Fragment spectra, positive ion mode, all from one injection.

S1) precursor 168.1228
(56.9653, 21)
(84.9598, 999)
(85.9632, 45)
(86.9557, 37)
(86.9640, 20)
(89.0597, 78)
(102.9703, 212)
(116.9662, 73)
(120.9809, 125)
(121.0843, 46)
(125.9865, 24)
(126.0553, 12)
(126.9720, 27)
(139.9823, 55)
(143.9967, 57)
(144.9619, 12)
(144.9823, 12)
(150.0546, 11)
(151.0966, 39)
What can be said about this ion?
C6H18NO4+; most likely C6H14O4 as [M+NH4]+. No structure assigned. Some main peaks are unassigned, so the spectrum may be mixed. RT 0.2 min.

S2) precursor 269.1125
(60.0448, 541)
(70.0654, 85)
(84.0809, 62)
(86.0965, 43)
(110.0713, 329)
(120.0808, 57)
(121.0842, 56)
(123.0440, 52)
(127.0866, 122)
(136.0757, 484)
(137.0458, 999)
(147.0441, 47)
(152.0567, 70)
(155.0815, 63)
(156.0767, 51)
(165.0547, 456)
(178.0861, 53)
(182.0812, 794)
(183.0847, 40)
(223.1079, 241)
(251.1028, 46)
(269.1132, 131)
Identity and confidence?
Tentatively Ser-Tyr, NC(CO)C(=O)NC(Cc1ccc(O)cc1)C(=O)O or a related isomer (C12H16N2O5, [M+H]+). Class: Carboxylic acids and derivatives. Estimated probability 0.55. RT 0.4 min.
Peak formulas, by exact mass: 60.0448 C2H6NO+ | 70.0654 C4H8N+ | 84.0809 C5H10N+ | 86.0965 C5H12N+ | 120.0808 C8H10N+ | 123.0440 C7H7O2+ | 127.0866 C6H11N2O+ | 136.0757 C8H10NO+ | 147.0441 C9H7O2+ | 155.0815 C7H11N2O2+ | 165.0547 C9H9O3+ | 178.0861 C10H12NO2+ (loss of C2H5NO3) | 182.0812 C9H12NO3+ (loss of C3H5NO2) | 223.1079 C11H15N2O3+ (loss of CH2O2) | 251.1028 C12H15N2O4+ (loss of H2O) | 269.1132 C12H17N2O5+ precursor
Possible structures for C12H16N2O5 [M+H]+ (probability): Ser-Tyr, NC(CO)C(=O)NC(Cc1ccc(O)cc1)C(=O)O: 0.55 | none of these: 0.45

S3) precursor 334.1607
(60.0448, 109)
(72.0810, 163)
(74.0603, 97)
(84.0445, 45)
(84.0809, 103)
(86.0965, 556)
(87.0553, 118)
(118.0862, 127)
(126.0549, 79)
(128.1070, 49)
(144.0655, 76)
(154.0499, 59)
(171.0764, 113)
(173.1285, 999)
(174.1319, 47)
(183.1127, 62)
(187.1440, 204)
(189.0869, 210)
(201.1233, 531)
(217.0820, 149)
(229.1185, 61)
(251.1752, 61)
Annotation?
C13H24N3O7+; most likely C13H23N3O7 as [M+H]+. No structure assigned. Class: Polypeptides. Estimated probability 0.97. RT 0.4 min.
Peak formulas, by exact mass: 60.0448 C2H6NO+ | 72.0810 C4H10N+ | 74.0603 C3H8NO+ | 84.0445 C4H6NO+ | 84.0809 C5H10N+ | 86.0965 C5H12N+ | 87.0553 C3H7N2O+ | 118.0862 C5H12NO2+ | 126.0549 C6H8NO2+ | 128.1070 C7H14NO+ | 144.0655 C6H10NO3+ | 154.0499 C7H8NO3+ | 171.0764 C7H11N2O3+ | 173.1285 C8H17N2O2+ | 183.1127 C9H15N2O2+ | 187.1440 C9H19N2O2+ | 189.0869 C7H13N2O4+ | 201.1233 C9H17N2O3+ | 217.0820 C8H13N2O5+ | 229.1185 C10H17N2O4+
Possible structures for C13H23N3O7 [M+H]+ (probability): Ser-Leu-Asp, CC(C)CC(NC(=O)C(N)CO)C(=O)NC(CC(=O)O)C(=O)O: 0.11 | Ser-Ile-Asp, CCC(C)C(NC(=O)C(N)CO)C(=O)NC(CC(=O)O)C(=O)O: 0.03 | none of these: 0.86

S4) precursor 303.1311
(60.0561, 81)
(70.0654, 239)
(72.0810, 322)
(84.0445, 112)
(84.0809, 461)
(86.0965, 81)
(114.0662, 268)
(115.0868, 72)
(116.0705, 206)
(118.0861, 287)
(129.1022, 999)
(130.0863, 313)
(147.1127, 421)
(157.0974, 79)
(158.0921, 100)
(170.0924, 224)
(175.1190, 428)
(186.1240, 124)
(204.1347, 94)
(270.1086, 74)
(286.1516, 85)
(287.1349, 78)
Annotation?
C11H24KN2O5+; most likely C11H24N2O5 as [M+K]+. No structure assigned. This ion alone may not settle the call. Estimated probability 0.83. RT 0.3 min.
Peak formulas, by exact mass: 70.0654 C4H8N+ | 72.0810 C4H10N+ | 84.0445 C4H6NO+ | 84.0809 C5H10N+ | 86.0965 C5H12N+ | 115.0868 C5H11N2O+ | 116.0705 C5H10NO2+ | 118.0861 C5H12NO2+ | 129.1022 C6H13N2O+ | 130.0863 C6H12NO2+ | 147.1127 C6H15N2O2+ | 157.0974 C7H13N2O2+

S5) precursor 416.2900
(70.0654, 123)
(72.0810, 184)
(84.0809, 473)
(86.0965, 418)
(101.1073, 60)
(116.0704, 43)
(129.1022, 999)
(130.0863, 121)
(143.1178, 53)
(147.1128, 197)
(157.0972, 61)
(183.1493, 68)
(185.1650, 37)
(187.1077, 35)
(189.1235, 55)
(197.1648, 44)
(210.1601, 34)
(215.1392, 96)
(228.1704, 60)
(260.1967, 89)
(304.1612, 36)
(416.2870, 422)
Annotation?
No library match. Formula candidates: C24H38N3O3+, score 0.79. Top candidate: [M+H]+ of C24H37N3O3. Under C24H38N3O3+: peaks explained: 260.1967 C12H26N3O3+, 228.1704 C11H22N3O2+, 215.1392 C10H19N2O3+, 197.1648 C11H21N2O+, 189.1235 C8H17N2O3+, 183.1493 C10H19N2O+, 157.0972 C7H13N2O2+, 147.1128 C6H15N2O2+, 143.1178 C7H15N2O+, 130.0863 C6H12NO2+, 129.1022 C6H13N2O+, 116.0704 C5H10NO2+, 101.1073 C5H13N2+, 86.0965 C5H12N+, 84.0809 C5H10N+, 72.0810 C4H10N+, 70.0654 C4H8N+. RT 0.5 min.

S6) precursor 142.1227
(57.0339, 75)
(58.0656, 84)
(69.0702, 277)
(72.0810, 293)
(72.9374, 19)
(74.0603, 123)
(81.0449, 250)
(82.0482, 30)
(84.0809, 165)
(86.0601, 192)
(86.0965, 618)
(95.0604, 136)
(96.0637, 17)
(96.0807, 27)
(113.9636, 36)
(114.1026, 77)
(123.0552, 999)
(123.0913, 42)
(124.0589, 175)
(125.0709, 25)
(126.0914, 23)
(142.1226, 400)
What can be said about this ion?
The ion is C8H16NO+. Estimated probability 0.99. RT 0.3 min.
Peak formulas, by exact mass: 57.0339 C3H5O+ (loss of C5H11N) | 58.0656 C3H8N+ (loss of C5H8O) | 69.0702 C5H9+ (loss of C3H7NO) | 72.0810 C4H10N+ (loss of C4H6O) | 74.0603 C3H8NO+ (loss of C5H8) | 84.0809 C5H10N+ (loss of C3H6O) | 86.0601 C4H8NO+ (loss of C4H8) | 86.0965 C5H12N+ (loss of C3H4O) | 142.1226 C8H16NO+ precursor

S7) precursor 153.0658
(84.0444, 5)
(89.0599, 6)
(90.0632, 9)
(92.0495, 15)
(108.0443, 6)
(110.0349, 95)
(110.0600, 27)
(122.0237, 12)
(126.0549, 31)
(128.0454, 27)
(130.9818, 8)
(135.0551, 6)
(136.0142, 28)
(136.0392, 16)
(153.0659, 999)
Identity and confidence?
The ion is C7H9N2O2+. RT 0.4 min.

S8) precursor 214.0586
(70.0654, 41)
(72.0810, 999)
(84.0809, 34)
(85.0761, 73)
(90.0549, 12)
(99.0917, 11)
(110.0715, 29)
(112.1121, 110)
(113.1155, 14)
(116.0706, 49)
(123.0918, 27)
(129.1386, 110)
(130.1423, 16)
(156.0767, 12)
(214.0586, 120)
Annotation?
[M+K]+ of C6H13N3O3; best candidate, uncertain: Citrulline, NC(=O)NCCCC(N)C(=O)O. This ion alone may not settle the call. Estimated probability 0.56. RT 0.3 min.
Peak formulas, by exact mass: 70.0654 C4H8N+ | 72.0810 C4H10N+ | 85.0761 C4H9N2+ | 116.0706 C5H10NO2+ (loss of CH3KN2O) | 214.0586 C6H13KN3O3+ precursor

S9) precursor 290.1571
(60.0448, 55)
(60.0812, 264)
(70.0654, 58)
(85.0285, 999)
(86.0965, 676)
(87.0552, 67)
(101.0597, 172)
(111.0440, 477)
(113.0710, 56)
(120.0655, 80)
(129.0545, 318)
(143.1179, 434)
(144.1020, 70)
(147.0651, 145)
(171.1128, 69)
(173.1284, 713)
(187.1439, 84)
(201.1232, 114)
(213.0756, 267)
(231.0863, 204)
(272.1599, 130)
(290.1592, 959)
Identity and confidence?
C13H24NO6+; most likely C13H23NO6 as [M+H]+. No structure assigned. Estimated probability 0.70. RT 0.5 min.
Peak formulas, by exact mass: 60.0448 C2H6NO+ | 60.0812 C3H10N+ | 70.0654 C4H8N+ | 85.0285 C4H5O2+ | 86.0965 C5H12N+ | 101.0597 C5H9O2+ | 111.0440 C6H7O2+ | 120.0655 C4H10NO3+ | 129.0545 C6H9O3+ | 144.1020 C7H14NO2+ | 147.0651 C6H11O4+ | 213.0756 C10H13O5+ (loss of C3H11NO) | 231.0863 C10H15O6+ (loss of C3H9N) | 290.1592 C13H24NO6+ precursor

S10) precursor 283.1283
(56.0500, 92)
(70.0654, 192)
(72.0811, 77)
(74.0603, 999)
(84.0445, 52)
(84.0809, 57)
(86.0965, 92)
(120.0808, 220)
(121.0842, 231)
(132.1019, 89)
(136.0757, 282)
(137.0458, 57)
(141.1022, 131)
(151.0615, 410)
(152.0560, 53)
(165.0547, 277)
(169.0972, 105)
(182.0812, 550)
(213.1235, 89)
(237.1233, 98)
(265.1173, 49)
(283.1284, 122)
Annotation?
Likely Thr-Tyr, CC(O)C(N)C(=O)NC(Cc1ccc(O)cc1)C(=O)O or a close isomer (C13H18N2O5, [M+H]+). Class: Carboxylic acids and derivatives. Estimated probability 0.73. RT 0.4 min.
Peak formulas, by exact mass: 56.0500 C3H6N+ | 70.0654 C4H8N+ | 72.0811 C4H10N+ | 74.0603 C3H8NO+ | 84.0445 C4H6NO+ | 84.0809 C5H10N+ | 86.0965 C5H12N+ | 120.0808 C8H10N+ | 132.1019 C6H14NO2+ | 136.0757 C8H10NO+ | 141.1022 C7H13N2O+ | 152.0560 C4H10NO5+ | 165.0547 C9H9O3+ | 169.0972 C8H13N2O2+ | 182.0812 C9H12NO3+ | 213.1235 C10H17N2O3+ (loss of C3H2O2) | 237.1233 C12H17N2O3+ (loss of CH2O2) | 265.1173 C13H17N2O4+ (loss of H2O) | 283.1284 C13H19N2O5+ precursor
Possible structures for C13H18N2O5 [M+H]+ (probability): Thr-Tyr, CC(O)C(N)C(=O)NC(Cc1ccc(O)cc1)C(=O)O: 0.73 | none of these: 0.27

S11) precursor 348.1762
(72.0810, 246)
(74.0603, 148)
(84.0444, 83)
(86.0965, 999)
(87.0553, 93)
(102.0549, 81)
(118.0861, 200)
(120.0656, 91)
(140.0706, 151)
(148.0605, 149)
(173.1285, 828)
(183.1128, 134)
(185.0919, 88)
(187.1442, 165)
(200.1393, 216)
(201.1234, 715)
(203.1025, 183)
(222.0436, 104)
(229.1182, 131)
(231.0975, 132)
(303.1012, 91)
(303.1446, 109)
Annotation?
C14H26N3O7+; most likely C14H25N3O7 as [M+H]+. No structure assigned. Class: Polypeptides. Estimated probability 0.95. RT 0.5 min.
Peak formulas, by exact mass: 72.0810 C4H10N+ | 74.0603 C3H8NO+ | 84.0444 C4H6NO+ | 86.0965 C5H12N+ | 87.0553 C3H7N2O+ | 102.0549 C4H8NO2+ | 118.0861 C5H12NO2+ | 120.0656 C4H10NO3+ | 140.0706 C7H10NO2+ | 148.0605 C5H10NO4+ | 173.1285 C8H17N2O2+ | 183.1128 C9H15N2O2+ | 185.0919 C8H13N2O3+ | 187.1442 C9H19N2O2+ | 200.1393 C9H18N3O2+ | 201.1234 C9H17N2O3+ | 203.1025 C8H15N2O4+ | 229.1182 C10H17N2O4+ | 231.0975 C9H15N2O5+
Possible structures for C14H25N3O7 [M+H]+ (probability): Leu-Ser-Glu, CC(C)CC(N)C(=O)NC(CO)C(=O)NC(CCC(=O)O)C(=O)O: 0.17 | none of these: 0.83

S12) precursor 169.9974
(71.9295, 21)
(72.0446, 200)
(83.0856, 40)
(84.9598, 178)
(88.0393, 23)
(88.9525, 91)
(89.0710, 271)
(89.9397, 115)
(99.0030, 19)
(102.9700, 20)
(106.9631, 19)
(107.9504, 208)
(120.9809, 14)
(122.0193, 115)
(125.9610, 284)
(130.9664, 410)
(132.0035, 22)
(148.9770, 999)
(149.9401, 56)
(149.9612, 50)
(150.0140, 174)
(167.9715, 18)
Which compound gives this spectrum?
Reads as inorganic or metal-containing ion. Estimated probability 0.80. RT 0.1 min.

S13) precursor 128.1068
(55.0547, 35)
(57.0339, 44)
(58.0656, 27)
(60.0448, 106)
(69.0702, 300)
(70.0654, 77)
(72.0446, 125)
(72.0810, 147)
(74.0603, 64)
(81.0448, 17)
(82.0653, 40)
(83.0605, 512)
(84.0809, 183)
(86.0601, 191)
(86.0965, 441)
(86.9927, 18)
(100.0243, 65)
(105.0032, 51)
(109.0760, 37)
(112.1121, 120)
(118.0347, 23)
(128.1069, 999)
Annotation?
The ion is C7H14NO+. Estimated probability 0.97. RT 0.3 min.
Peak formulas, by exact mass: 55.0547 C4H7+ (loss of C3H7NO) | 57.0339 C3H5O+ (loss of C4H9N) | 58.0656 C3H8N+ (loss of C4H6O) | 60.0448 C2H6NO+ (loss of C5H8) | 69.0702 C5H9+ (loss of C2H5NO) | 70.0654 C4H8N+ (loss of C3H6O) | 72.0446 C3H6NO+ (loss of C4H8) | 72.0810 C4H10N+ (loss of C3H4O) | 74.0603 C3H8NO+ (loss of C4H6) | 82.0653 C5H8N+ (loss of C2H6O) | 84.0809 C5H10N+ (loss of C2H4O) | 86.0601 C4H8NO+ (loss of C3H6) | 86.0965 C5H12N+ (loss of C2H2O) | 128.1069 C7H14NO+ precursor

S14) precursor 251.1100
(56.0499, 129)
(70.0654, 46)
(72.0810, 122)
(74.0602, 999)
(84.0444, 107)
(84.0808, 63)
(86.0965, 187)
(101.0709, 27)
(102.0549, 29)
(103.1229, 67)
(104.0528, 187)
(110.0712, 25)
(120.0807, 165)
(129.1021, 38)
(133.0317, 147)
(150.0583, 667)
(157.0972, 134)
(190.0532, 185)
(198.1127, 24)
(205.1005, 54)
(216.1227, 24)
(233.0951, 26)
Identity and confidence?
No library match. Formula: undetermined. Small ions: 157.0972 C7H13N2O2+, 103.1229 C5H15N2+, 86.0965 C5H12N+, 84.0808 C5H10N+, 84.0444 C4H6NO+, 74.0602 C3H8NO+, 72.0810 C4H10N+, 56.0499 C3H6N+. RT 0.4 min.

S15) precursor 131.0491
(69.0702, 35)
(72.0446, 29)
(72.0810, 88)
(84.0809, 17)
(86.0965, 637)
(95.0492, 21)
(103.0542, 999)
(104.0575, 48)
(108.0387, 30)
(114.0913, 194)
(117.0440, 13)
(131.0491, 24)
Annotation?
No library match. Formula: undetermined. Losses from the precursor: CO to 103.0542. Small ions: 103.0542 C8H7+. RT 0.5 min.

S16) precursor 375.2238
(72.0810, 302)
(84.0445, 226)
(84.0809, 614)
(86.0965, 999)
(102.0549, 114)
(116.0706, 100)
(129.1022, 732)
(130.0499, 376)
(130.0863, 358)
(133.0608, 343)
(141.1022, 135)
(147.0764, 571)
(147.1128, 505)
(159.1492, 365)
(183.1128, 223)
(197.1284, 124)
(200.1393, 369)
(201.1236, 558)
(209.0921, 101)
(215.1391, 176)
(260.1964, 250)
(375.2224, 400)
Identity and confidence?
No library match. Formula candidates: C16H31N4O6+, score 0.44. Small ions: 159.1492 C8H19N2O+, 147.1128 C6H15N2O2+, 147.0764 C5H11N2O3+, 141.1022 C7H13N2O+, 130.0863 C6H12NO2+, 130.0499 C5H8NO3+, 129.1022 C6H13N2O+, 116.0706 C5H10NO2+, 102.0549 C4H8NO2+, 86.0965 C5H12N+, 84.0809 C5H10N+, 84.0445 C4H6NO+, 72.0810 C4H10N+. RT 0.4 min.

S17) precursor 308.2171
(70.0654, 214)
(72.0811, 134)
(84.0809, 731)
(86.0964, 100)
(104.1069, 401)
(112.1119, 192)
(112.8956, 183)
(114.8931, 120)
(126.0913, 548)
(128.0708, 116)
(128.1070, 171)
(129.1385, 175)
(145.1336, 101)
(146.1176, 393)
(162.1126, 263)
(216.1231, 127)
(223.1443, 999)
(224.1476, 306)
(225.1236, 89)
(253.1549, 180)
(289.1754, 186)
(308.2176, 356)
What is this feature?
Ion formula probably C13H30N3O5+. This spectrum alone may not be enough to confirm it. Estimated probability 0.64. RT 0.3 min.
Peak formulas, by exact mass: 70.0654 C4H8N+ | 72.0811 C4H10N+ | 84.0809 C5H10N+ | 86.0964 C5H12N+ | 104.1069 C5H14NO+ | 112.1119 C7H14N+ | 126.0913 C7H12NO+ | 128.0708 C6H10NO2+ | 128.1070 C7H14NO+ | 129.1385 C7H17N2+ | 145.1336 C7H17N2O+ | 146.1176 C7H16NO2+ | 162.1126 C7H16NO3+ | 216.1231 C10H18NO4+ (loss of C3H12N2O) | 223.1443 C12H19N2O2+ (loss of CH11NO3) | 308.2176 C13H30N3O5+ precursor

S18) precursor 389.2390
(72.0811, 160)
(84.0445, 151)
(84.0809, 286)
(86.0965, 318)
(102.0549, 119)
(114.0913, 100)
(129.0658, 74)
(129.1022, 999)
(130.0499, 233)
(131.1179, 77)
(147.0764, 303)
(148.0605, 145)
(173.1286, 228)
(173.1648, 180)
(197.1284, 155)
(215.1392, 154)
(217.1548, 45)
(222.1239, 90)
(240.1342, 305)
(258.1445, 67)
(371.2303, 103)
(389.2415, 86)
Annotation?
Tentatively Lys-Glu-Ile, CCC(C)C(NC(=O)C(CCC(=O)O)NC(=O)C(N)CCCCN)C(=O)O or a related isomer (C17H32N4O6, [M+H]+). Class: Polypeptides. Estimated probability 0.51. RT 0.4 min.
Peak formulas, by exact mass: 72.0811 C4H10N+ | 84.0445 C4H6NO+ | 84.0809 C5H10N+ | 86.0965 C5H12N+ | 102.0549 C4H8NO2+ | 114.0913 C6H12NO+ | 129.0658 C5H9N2O2+ | 129.1022 C6H13N2O+ | 130.0499 C5H8NO3+ | 131.1179 C6H15N2O+ | 147.0764 C5H11N2O3+ | 148.0605 C5H10NO4+ | 173.1286 C8H17N2O2+ | 173.1648 C9H21N2O+ | 197.1284 C10H17N2O2+ | 215.1392 C10H19N2O3+ | 217.1548 C10H21N2O3+ | 240.1342 C11H18N3O3+ | 258.1445 C11H20N3O4+ | 371.2303 C17H31N4O5+ (loss of H2O) | 389.2415 C17H33N4O6+ precursor

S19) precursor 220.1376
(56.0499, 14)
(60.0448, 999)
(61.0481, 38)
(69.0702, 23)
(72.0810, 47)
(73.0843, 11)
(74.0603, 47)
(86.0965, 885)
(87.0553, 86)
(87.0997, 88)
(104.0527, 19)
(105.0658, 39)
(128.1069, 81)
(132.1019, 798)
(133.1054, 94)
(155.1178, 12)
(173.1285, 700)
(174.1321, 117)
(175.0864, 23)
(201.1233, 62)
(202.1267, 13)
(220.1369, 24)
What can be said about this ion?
Tentatively Leu-Ser, CC(C)CC(N)C(=O)NC(CO)C(=O)O or a related isomer (C9H18N2O4, [M+H]+). Class: Carboxylic acids and derivatives. What was isolated is the M+1 isotope of that ion. Estimated probability 0.51. RT 0.5 min.

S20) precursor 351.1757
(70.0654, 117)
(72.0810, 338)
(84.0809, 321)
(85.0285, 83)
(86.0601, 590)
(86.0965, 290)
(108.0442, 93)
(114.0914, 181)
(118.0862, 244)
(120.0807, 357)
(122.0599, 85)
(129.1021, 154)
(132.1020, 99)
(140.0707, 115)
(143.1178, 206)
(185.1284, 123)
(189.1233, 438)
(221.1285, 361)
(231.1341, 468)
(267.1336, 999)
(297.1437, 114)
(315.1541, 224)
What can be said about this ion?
C14H27N2O8+; most likely C14H26N2O8 as [M+H]+. No structure assigned. Class: Carboxylic acids and derivatives. Estimated probability 0.90. RT 0.5 min.
Peak formulas, by exact mass: 70.0654 C4H8N+ | 72.0810 C4H10N+ | 84.0809 C5H10N+ | 85.0285 C4H5O2+ | 86.0601 C4H8NO+ | 86.0965 C5H12N+ | 108.0442 C6H6NO+ | 114.0914 C6H12NO+ | 118.0862 C5H12NO2+ | 120.0807 C8H10N+ | 122.0599 C7H8NO+ | 129.1021 C6H13N2O+ | 132.1020 C6H14NO2+ | 140.0707 C7H10NO2+ | 143.1178 C7H15N2O+ | 185.1284 C9H17N2O2+ | 189.1233 C8H17N2O3+ | 221.1285 C12H17N2O2+ | 231.1341 C10H19N2O4+ | 267.1336 C13H19N2O4+ (loss of CH8O4) | 297.1437 C14H21N2O5+ (loss of 3 H2O) | 315.1541 C14H23N2O6+ (loss of 2 H2O)

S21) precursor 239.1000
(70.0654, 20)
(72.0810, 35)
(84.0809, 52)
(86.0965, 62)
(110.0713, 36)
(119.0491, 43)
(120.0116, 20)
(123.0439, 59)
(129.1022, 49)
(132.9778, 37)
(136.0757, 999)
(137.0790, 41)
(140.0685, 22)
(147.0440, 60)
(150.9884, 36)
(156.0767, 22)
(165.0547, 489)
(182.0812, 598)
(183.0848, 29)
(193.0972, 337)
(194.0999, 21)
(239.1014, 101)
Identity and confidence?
C9H16N2NaO4+; most likely C9H16N2O4 as [M+Na]+. No structure assigned. This ion alone may not settle the call. Estimated probability 0.73. RT 0.5 min.
Peak formulas, by exact mass: 84.0809 C5H10N+ | 86.0965 C5H12N+ | 119.0491 C8H7O+ | 123.0439 C7H7O2+ | 129.1022 C6H13N2O+ | 136.0757 C8H10NO+ | 147.0440 C9H7O2+ (loss of H9N2NaO2) | 165.0547 C9H9O3+ (loss of H7N2NaO) | 182.0812 C9H12NO3+ (loss of H4NNaO) | 239.1014 C9H16N2NaO4+ precursor

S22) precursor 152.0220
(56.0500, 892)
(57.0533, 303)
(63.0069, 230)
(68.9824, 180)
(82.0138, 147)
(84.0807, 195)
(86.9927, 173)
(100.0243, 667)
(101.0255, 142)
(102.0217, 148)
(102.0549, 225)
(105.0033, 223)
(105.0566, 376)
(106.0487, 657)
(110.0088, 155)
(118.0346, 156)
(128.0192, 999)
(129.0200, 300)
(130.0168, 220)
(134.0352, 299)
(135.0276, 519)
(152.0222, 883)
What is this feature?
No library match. Formula: undetermined. Losses from the precursor: H2S to 118.0346. RT 0.3 min.

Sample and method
Species: Homo sapiens
Acquired on: Q Exactive
Study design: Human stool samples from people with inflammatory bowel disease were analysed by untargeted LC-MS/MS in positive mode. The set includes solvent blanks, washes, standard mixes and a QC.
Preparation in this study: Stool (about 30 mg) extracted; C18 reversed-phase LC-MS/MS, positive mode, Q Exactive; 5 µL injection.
Sample: method: C18 reversed-phase, positive mode, Q Exactive; clinical group: inflammatory bowel disease; material: feces
Data set: SEED - Hyperbaric
